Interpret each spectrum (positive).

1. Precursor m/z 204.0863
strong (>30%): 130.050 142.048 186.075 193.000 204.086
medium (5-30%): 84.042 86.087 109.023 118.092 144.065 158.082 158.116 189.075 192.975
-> Composition C8H14NO5+; not identified further. It comes off at 0.5 min.

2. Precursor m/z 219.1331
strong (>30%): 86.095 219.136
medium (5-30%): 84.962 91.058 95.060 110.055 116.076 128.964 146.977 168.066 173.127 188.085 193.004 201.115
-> Best ion formula, uncertain: C9H19N2O4+. This scan alone may not settle the call. It comes off at 0.5 min.

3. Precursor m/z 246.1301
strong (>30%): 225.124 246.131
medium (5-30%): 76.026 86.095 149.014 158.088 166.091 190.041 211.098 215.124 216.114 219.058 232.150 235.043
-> Not annotated. It comes off at 0.8 min.

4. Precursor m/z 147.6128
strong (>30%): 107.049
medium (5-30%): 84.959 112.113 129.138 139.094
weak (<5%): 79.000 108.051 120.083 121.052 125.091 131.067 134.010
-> Not annotated. It comes off at 0.9 min.

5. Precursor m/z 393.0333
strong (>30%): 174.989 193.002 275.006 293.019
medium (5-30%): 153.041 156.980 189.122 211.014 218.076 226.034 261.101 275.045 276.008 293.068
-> Reads as metal adduct ion. Confidence 0.52. It comes off at 0.5 min.

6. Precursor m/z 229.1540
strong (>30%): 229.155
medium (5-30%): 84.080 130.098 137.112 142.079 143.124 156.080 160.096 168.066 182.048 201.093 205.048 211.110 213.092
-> Best ion formula, uncertain: C11H21N2O3+. This scan alone may not settle the call. It comes off at 1.0 min.

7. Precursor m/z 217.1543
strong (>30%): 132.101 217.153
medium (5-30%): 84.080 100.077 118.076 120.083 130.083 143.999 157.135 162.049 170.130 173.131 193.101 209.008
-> Fragments with one fitting formula: 84.080 C5H10N+. It comes off at 1.0 min.

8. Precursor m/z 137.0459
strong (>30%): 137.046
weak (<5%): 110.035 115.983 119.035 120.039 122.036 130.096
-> Likely formula C5H4N4O ([M+H]+, ion C5H5N4O+). This scan alone may not settle the call. Confidence 0.80. It comes off at 1.0 min.
Annotated peaks: 137.046 precursor; 119.035 C5H3N4+; 110.035 C4H4N3O+
Structure candidates for C5H4N4O [M+H]+, most likely first: 2-Hydroxypurine, O=c1ncc2[nH]cnc2[nH]1 14%; Allopurinol, Oc1ncnc2n[nH]cc12 10%; Hypoxanthine, Oc1ncnc2nc[nH]c12 3%; other 73%

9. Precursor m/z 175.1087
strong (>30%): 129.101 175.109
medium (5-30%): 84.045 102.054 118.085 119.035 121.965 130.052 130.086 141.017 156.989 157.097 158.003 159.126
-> Mass differences fit H2O to 157.097, CH3NO to 130.086, C3H9NO2 to 84.045. Fragments with one fitting formula: 102.054 C4H8NO2+, 84.045 C4H6NO+. It comes off at 0.6 min.

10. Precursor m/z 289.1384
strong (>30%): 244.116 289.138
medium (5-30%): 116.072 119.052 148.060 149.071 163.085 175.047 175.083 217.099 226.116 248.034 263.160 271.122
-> Best ion formula, uncertain: C12H21N2O6+. This scan alone may not settle the call. It comes off at 0.8 min.

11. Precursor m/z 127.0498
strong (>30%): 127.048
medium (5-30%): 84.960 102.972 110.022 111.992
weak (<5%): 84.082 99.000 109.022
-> Mass differences fit NH3 to 110.022. It comes off at 0.6 min.

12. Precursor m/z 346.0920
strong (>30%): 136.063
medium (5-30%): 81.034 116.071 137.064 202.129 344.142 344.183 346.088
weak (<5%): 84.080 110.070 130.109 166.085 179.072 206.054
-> Likely formula C11H16N5O6P ([M+H]+, ion C11H17N5O6P+). This scan alone may not settle the call. Confidence 0.87. It comes off at 1.1 min.
Annotated peaks: 346.088 precursor; 116.071 C5H10NO2+; 110.070 C5H8N3+; 84.080 C5H10N+; 81.034 C5H5O+
Structure candidates for C11H16N5O6P [M+H]+, most likely first: COC1CC(n2cnc3c(N)ncnc32)OC1COP(=O)(O)O 15%; COP(=O)(O)OCC1OC(n2cnc3c(N)ncnc32)CC1O 12%; other 73%

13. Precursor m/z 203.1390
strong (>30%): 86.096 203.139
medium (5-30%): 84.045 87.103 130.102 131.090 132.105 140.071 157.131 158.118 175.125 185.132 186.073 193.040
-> Likely formula C9H18N2O3 ([M+H]+, ion C9H19N2O3+). It comes off at 0.7 min.

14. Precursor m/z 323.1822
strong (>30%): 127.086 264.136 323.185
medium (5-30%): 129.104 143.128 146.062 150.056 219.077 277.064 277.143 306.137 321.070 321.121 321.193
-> Fragments with one fitting formula: 143.128 C6H15N4+. It comes off at 1.1 min.

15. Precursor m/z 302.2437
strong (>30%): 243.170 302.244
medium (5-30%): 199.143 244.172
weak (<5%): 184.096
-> Best ion formula, uncertain: C15H32N3O3+. Confidence 0.64. It comes off at 0.3 min.
Annotated peaks: 302.244 precursor; 243.170 C12H23N2O3+; 199.143 C10H19N2O2+

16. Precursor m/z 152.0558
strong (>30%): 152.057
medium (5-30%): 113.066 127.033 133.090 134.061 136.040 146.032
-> Best ion formula, uncertain: C5H6N5O+. This scan alone may not settle the call. It comes off at 0.9 min.

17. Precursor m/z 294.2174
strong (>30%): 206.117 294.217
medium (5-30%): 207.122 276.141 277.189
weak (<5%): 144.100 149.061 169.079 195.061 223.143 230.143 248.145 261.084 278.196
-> Likely formula C16H27N3O2 ([M+H]+, ion C16H28N3O2+). Confidence 0.89. It comes off at 0.9 min.
Annotated peaks: 294.217 precursor; 277.189 C16H25N2O2+; 223.143 C12H19N2O2+; 206.117 C12H16NO2+; 149.061 C9H9O2+

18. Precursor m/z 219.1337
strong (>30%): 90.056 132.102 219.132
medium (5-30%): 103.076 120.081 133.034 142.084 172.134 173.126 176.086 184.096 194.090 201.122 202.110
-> Likely formula C9H18N2O4 ([M+H]+, ion C9H19N2O4+). It comes off at 1.1 min.

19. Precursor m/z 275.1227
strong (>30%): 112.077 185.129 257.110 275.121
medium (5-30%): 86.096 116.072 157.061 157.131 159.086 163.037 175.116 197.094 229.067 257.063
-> Mass differences fit H2O to 257.110. Fragments with one fitting formula: 116.072 C5H10NO2+, 112.077 C6H10NO+, 86.096 C5H12N+. It comes off at 1.2 min.

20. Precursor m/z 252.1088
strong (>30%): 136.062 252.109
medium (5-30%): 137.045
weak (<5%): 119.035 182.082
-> Tentatively Deoxyadenosine, Nc1ncnc2c1ncn2C1CC(O)C(CO)O1 (C10H13N5O3, [M+H]+). Confidence 0.60. It comes off at 0.9 min.
Annotated peaks: 252.109 precursor; 137.045 C5H5N4O+; 136.062 C5H6N5+
Structure candidates for C10H13N5O3 [M+H]+, most likely first: Deoxyadenosine, Nc1ncnc2c1ncn2C1CC(O)C(CO)O1 60%; 5'-deoxyadenosine, CC1OC(n2cnc3c(N)ncnc32)C(O)C1O 4%; cordycepin, Nc1ncnc2c1ncn2C1OC(CO)CC1O 4%; other 32%

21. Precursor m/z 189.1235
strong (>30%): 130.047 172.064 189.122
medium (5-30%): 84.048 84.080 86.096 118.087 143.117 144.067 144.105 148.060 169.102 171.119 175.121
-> Likely formula C8H16N2O3 ([M+H]+, ion C8H17N2O3+). It comes off at 0.4 min.

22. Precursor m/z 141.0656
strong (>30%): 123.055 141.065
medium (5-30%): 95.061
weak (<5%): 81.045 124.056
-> Tentatively imidazole propionate, O=C(O)CCc1c[nH]cn1 (C6H8N2O2, [M+H]+). Likely class: Azoles. Confidence 0.52. It comes off at 0.3 min.
Annotated peaks: 141.065 precursor; 123.055 C6H7N2O+; 95.061 C5H7N2+; 81.045 C4H5N2+
Structure candidates for C6H8N2O2 [M+H]+, most likely first: imidazole propionate, O=C(O)CCc1c[nH]cn1 52%; 2-(1,2-dihydropyrazin-2-yl)acetic acid, O=C(O)CC1C=NC=CN1 5%; other 43%

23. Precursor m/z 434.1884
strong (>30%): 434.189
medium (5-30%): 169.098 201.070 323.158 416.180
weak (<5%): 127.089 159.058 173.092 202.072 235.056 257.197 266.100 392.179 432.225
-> Mass differences fit C2H2O to 392.179. It comes off at 1.2 min.

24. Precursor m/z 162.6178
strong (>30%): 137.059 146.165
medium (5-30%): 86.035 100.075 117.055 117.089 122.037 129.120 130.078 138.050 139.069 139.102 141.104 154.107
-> Unassigned. It comes off at 1.2 min.

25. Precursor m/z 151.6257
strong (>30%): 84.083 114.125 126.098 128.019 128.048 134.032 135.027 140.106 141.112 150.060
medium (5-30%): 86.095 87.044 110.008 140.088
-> Unassigned. It comes off at 0.3 min.

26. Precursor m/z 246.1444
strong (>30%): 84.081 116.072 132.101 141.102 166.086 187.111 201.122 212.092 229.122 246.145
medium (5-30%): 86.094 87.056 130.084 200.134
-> Best ion formula, uncertain: C10H20N3O4+. It comes off at 1.2 min.

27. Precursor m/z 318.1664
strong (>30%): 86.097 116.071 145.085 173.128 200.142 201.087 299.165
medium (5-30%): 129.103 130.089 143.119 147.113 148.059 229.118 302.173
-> Ranked ion formulas (unconfirmed): C13H24N3O6+ 0.81. Top candidate: [M+H]+ of C13H23N3O6. Assuming C13H24N3O6+: peaks explained: 229.118 C10H17N2O4+, 201.087 C8H13N2O4+, 173.128 C8H17N2O2+, 147.113 C6H15N2O2+, 143.119 C7H15N2O+, 129.103 C6H13N2O+, 116.071 C5H10NO2+, 86.097 C5H12N+. It comes off at 1.2 min.

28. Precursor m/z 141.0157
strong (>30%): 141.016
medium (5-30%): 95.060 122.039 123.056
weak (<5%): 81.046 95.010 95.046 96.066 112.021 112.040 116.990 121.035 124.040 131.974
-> Mass differences fit CH2O2 to 95.010. It comes off at 0.4 min.

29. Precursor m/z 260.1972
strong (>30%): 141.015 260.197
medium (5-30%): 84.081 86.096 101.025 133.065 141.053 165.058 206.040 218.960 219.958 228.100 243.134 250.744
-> Best ion formula, uncertain: C12H26N3O3+. This scan alone may not settle the call. It comes off at 0.5 min.

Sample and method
Species: Mus musculus
Instrument: maXis
Study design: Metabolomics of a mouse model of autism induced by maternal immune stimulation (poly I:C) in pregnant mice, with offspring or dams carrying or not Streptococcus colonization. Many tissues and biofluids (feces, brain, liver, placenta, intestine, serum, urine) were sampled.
Material: cecum
Title: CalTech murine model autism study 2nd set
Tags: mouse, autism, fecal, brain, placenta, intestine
